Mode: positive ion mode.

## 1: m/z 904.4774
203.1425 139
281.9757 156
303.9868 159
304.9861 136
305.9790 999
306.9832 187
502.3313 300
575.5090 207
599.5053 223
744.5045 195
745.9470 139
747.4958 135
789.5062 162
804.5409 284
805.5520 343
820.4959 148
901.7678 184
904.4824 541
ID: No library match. No formula scored well. Observed at 8.8 min.

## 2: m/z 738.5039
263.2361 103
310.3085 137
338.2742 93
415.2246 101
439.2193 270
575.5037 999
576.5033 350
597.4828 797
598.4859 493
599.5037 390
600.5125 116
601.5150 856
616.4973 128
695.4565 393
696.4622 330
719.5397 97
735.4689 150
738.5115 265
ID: Ion C39H74NNaO8P+, likely [M+Na]+ of C39H74NO8P; structure open. Likely class: Glycerophospholipids. Observed at 8.7 min.
Annotated peaks: 738.5115 precursor; 601.5150 C37H70NaO4+ (loss of C2H4NO4P); 600.5125 C35H71NO4P+ (loss of C4H3NaO4); 597.4828 C37H66NaO4+ (loss of C2H8NO4P); 575.5037 C37H67O4+ (loss of C2H7NNaO4P); 415.2246 C21H36O6P+; 263.2361 C18H31O+

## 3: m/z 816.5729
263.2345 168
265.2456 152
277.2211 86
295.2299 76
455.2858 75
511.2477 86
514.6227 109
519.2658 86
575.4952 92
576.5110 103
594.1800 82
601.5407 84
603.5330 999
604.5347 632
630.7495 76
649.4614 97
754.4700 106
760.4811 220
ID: Best ion formula, uncertain: C44H83NO10P+. Likely class: Glycerophospholipids. Observed at 8.7 min.
Annotated peaks: 603.5330 C39H71O4+; 601.5407 C36H73O6+; 576.5110 C33H71NO4P+

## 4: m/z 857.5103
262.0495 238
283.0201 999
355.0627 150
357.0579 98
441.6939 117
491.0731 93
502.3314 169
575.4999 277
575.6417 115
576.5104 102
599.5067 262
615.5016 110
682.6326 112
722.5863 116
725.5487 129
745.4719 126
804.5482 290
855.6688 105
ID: Ion C43H79NaO13P+, likely [M+Na]+ of C43H79O13P; structure open. Likely class: Glycerophospholipids. This scan alone may not settle the call. Observed at 8.8 min.
Annotated peaks: 575.4999 C35H68NaO4+

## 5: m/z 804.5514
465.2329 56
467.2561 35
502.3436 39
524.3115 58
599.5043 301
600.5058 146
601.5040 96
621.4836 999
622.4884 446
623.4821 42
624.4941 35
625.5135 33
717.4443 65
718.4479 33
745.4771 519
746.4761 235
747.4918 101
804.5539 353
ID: Tentatively the lipid PC 36:4 (C44H80NO8P, [M+Na]+). Observed at 8.8 min.
Annotated peaks: 804.5539 precursor; 747.4918 C41H73NaO8P+ (loss of C3H7N); 745.4771 C41H71NaO8P+ (loss of C3H9N); 717.4443 C39H67NaO8P+ (loss of C5H13N); 599.5043 C39H67O4+

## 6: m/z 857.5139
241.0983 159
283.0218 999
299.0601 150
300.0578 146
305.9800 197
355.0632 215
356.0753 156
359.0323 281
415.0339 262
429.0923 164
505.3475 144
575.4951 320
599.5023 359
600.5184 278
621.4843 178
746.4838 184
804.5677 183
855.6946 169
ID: Ion C43H79NaO13P+, likely [M+Na]+ of C43H79O13P; structure open. Likely class: Glycerophospholipids. Observed at 8.9 min.
Annotated peaks: 505.3475 C28H50NaO6+

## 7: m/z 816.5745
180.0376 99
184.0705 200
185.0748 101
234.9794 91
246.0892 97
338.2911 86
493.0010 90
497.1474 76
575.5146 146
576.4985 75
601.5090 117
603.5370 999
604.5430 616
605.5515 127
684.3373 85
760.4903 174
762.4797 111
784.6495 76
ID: Ion C44H83NO10P+, likely [M+H]+ of C44H82NO10P; structure open. Likely class: Glycerophospholipids. Observed at 8.7 min.
Ranked candidates for C44H82NO10P [M+H]+: CCCCCC=CCC=CCCCCCCCC(=O)OC(COC(=O)CCCCCCCCCCCCCCCCC)COP(=O)(O)OCCNC(C)C(=O)O, p=0.14; CCCCCCCCC=CCCCCCCCC(=O)OCC(COP(=O)(O)OCCNC(=O)OCC)OC(=O)CCCCCCCC=CCCCCCCCC, p=0.10; other, p=0.76
Annotated peaks: 605.5515 C39H73O4+; 576.4985 C36H66NO4+; 575.5146 C34H72O4P+; 246.0892 C10H17NO4P+

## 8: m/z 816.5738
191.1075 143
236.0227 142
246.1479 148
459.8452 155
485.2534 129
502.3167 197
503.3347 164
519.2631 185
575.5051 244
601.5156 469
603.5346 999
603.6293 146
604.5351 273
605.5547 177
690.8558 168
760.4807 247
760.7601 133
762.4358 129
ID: Best ion formula, uncertain: C44H83NO10P+. This scan alone may not settle the call. Observed at 8.7 min.
Ranked candidates for C44H82NO10P [M+H]+: CCCCCC=CCC=CCCCCCCCC(=O)OC(COC(=O)CCCCCCCCCCCCCCCCC)COP(=O)(O)OCCNC(C)C(=O)O, p=0.10; CCCCCCCCC=CCCCCCCCC(=O)OCC(COP(=O)(O)OCCNC(=O)OCC)OC(=O)CCCCCCCC=CCCCCCCCC, p=0.07; other, p=0.83
Annotated peaks: 605.5547 C42H71NO+•; 603.5346 C39H71O4+; 601.5156 C39H69O4+; 575.5051 C37H67O4+; 503.3347 C23H52O9P+; 485.2534 C24H40NO7P+•; 246.1479 C15H20NO2+; 236.0227 C11H9O4P+•

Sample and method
Mass spectrometer: maXis
Sample metadata: run type: blank; method: C18 reversed phase, ESI, maXis Q-TOF
Title: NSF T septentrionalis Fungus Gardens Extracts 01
